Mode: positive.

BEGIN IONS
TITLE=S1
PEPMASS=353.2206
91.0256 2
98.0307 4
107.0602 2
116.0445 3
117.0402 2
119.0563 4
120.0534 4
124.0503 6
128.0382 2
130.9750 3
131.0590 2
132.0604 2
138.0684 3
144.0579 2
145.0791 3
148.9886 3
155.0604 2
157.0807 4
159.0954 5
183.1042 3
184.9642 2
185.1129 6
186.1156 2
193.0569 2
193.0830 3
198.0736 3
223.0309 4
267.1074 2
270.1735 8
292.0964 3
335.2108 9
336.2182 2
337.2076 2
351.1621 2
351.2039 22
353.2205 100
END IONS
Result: Low-mass fragments fit 124.0503 C5H6N3O+, 107.0602 C6H7N2+. No formula scored well. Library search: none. Eluted at 4.1 min.

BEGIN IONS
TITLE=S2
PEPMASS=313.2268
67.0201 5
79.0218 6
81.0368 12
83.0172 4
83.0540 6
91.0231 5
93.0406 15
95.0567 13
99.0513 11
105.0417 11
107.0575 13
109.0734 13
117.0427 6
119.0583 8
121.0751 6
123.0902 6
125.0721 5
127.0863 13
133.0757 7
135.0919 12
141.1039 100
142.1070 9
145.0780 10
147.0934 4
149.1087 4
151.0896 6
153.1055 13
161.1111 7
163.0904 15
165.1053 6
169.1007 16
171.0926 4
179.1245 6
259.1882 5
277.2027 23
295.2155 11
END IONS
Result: Neutral losses: H2O to 295.2155. Low-mass fragments fit 169.1007 C13H13+, 135.0919 C8H11N2+, 133.0757 C8H9N2+, 127.0863 C6H11N2O+. No formula scored well. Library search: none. Eluted at 4.1 min.

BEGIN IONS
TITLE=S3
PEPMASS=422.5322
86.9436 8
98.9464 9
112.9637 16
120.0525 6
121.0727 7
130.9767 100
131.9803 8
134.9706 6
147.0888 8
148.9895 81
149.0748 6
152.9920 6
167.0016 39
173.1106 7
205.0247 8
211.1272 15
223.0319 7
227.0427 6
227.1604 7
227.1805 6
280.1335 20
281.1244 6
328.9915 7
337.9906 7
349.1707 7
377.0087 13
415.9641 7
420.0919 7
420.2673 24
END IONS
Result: Reads as inorganic or metal-containing ion. Eluted at 4.5 min.

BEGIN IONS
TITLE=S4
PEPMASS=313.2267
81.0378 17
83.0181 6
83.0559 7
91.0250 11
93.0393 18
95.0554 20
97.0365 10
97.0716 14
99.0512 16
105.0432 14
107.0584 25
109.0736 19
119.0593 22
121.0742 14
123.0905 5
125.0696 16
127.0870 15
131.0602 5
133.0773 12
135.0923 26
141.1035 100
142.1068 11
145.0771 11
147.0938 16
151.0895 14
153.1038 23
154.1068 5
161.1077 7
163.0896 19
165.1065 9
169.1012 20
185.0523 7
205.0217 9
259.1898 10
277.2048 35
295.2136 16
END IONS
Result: Neutral losses: 2 H2O to 277.2048. Low-mass fragments fit 169.1012 C13H13+, 161.1077 C10H13N2+, 131.0602 C8H7N2+, 127.0870 C6H11N2O+. No formula scored well. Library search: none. Eluted at 4.1 min.

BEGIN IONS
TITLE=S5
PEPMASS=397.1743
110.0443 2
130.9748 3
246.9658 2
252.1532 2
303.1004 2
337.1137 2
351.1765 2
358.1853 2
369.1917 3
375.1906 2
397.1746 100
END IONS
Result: Ion formula probably C20H26N2NaO5+. This scan alone may not settle the call. Eluted at 4.6 min.

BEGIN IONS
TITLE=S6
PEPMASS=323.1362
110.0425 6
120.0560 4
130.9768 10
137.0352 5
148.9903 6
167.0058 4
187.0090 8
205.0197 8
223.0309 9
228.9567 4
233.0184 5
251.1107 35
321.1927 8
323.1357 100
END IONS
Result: Neutral losses: C8H13NO5 to 120.0560. Low-mass fragments fit 120.0560 C6H6N3+. No formula scored well. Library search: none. Eluted at 4.4 min.

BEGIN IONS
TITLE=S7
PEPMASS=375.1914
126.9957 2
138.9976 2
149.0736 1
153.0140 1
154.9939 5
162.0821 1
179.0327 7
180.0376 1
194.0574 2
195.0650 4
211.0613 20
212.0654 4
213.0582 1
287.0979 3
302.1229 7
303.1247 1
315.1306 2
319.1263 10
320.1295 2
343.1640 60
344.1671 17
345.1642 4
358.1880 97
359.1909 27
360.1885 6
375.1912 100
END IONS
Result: Ion formula probably C20H27N2O5+. Another ion of the same compound would help confirm this. Eluted at 4.6 min.

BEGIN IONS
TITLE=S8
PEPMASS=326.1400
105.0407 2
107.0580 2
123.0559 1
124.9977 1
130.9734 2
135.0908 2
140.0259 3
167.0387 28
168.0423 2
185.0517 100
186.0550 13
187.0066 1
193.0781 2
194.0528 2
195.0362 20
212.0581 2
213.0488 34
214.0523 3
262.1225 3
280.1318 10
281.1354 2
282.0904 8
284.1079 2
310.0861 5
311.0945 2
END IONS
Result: Ion formula probably C19H20NO4+. Some main peaks are unassigned, so the spectrum may be mixed. Eluted at 4.0 min.

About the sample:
Organism listed for the study: Skin microbe isolates
Acquired on: impact HD
Extract: SPE HLB, 100% MeOH elution
Setting: human skin isolate
Medium: TSB
Material: culture extract of skin isolate
Project: Human Skin Microbiome Isolates
Tags: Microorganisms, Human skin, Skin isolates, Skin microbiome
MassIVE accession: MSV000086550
